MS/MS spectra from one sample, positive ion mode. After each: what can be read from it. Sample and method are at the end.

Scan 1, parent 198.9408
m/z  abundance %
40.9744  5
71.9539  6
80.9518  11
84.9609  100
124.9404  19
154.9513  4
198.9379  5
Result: Likely inorganic or metal-containing ion. RT = 849 s

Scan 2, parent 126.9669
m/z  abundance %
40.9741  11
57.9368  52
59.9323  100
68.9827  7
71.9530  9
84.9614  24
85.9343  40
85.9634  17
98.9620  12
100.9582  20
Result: Likely inorganic or metal-containing ion. RT = 849 s

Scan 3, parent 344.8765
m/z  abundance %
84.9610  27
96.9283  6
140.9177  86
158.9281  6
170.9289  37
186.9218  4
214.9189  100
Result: Likely inorganic or metal-containing ion. RT = 849 s

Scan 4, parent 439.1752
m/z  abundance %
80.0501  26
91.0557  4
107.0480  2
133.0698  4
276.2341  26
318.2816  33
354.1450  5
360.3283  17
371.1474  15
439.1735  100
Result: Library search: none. No formula scored well. Low-mass fragments fit 80.0501 C5H6N+. RT = 846 s

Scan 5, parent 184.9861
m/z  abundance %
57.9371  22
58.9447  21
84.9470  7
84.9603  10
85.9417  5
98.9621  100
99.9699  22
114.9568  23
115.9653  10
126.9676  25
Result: Likely inorganic or metal-containing ion. RT = 848 s

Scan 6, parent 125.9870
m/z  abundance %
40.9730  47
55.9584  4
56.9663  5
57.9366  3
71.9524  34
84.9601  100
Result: Likely inorganic or metal-containing ion. RT = 848 s

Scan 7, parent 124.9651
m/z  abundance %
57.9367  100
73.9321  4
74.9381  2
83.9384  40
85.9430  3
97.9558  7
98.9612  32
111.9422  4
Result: Likely inorganic or metal-containing ion. RT = 849 s

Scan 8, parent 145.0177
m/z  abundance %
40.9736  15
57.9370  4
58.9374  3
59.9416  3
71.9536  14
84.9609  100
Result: Likely inorganic or metal-containing ion. RT = 848 s

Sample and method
Source given for the study: unidentified soil organisms
MS platform: TripleTOF 5600
Material: soil
Method: positive mode, TripleTOF 5600
Data set: Nitrogen deposition soil samples
Tags: untargeted soil metabolomics
MassIVE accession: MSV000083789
